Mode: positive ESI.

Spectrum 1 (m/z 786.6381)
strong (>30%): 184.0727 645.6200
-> Tentative composition C45H89NO7P+. This scan alone may not settle the call. Retention time: 508 s.
Peaks: 184.0727 C5H15NO4P+ | 645.6200 C43H81O3+ loss of C2H8NO4P

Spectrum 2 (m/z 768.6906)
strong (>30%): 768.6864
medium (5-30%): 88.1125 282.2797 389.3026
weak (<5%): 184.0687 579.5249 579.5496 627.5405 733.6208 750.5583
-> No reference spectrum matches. Formula: undetermined. Low-mass fragments fit 88.1125 C5H14N+. Retention time: 518 s.

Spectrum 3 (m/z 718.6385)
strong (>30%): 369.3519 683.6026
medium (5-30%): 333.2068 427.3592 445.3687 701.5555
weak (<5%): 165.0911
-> Tentative composition C45H84NO5+. Retention time: 530 s.
Peaks: 333.2068 C20H29O4+ | 369.3519 C27H45+ | 445.3687 C29H49O3+

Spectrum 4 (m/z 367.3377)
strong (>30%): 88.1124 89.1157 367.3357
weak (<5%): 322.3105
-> Tentative composition C27H43+. Possibly formed in the source. Much of the strong signal is not assigned to this ion. Retention time: 539 s.

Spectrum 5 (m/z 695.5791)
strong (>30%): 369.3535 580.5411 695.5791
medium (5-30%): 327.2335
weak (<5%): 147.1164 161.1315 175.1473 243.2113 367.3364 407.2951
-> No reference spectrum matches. Tentative formulas, best first: C42H79O7+ 0.18. Retention time: 552 s.

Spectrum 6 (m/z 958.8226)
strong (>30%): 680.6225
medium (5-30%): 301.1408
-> Tentative composition C56H113NO8P+. Retention time: 559 s.
Peaks: 301.1408 C11H26O7P+

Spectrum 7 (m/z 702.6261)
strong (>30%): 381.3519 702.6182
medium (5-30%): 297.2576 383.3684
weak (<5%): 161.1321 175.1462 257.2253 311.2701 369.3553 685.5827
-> [M+NH4]+ of C48H76O2; probably SE 28:2/20:4, CCC=CCC=CCC=CCC=CCCCCCCC(=O)OC1CCC2(C)C(=CCC3C2CCC2(C)C(C(C)C=CC(C)C(C)C)CCC32)C1 or a near isomer. Retention time: 630 s.
Ranked candidates for C48H76O2 [M+NH4]+: SE 28:2/20:4, CCC=CCC=CCC=CCC=CCCCCCCC(=O)OC1CCC2(C)C(=CCC3C2CCC2(C)C(C(C)C=CC(C)C(C)C)CCC32)C1: 0.73 | CCC=CCC=CCC=CCC=CCCCCCC(=O)OC1CCC2(C)C(=CCC3C2CCC2(C)C(C(C)C=CC(CC)C(C)C)CCC32)C1: 0.03 | none of these: 0.24
Peaks: 297.2576 C22H33+ | 381.3519 C28H45+ | 383.3684 C28H47+ | 702.6182 C48H80NO2+ (precursor)

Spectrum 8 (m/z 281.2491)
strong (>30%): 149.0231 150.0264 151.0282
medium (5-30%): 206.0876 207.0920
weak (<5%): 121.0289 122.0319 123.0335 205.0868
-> Tentative composition C18H33O2+. The call may need more than this one scan. Much of the strong signal is not assigned to this ion. Retention time: 656 s.

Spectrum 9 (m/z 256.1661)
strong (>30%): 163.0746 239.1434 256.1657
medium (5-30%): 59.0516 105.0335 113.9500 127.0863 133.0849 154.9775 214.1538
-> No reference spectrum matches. Formula: undetermined. Neutral losses: C2H2O to 214.1538. Retention time: 707 s.

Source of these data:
Source: Mus musculus
Strain: C57BL/6
Treatment: high-fat diet
Material: plasma
Time: 24 weeks of age
Dataset: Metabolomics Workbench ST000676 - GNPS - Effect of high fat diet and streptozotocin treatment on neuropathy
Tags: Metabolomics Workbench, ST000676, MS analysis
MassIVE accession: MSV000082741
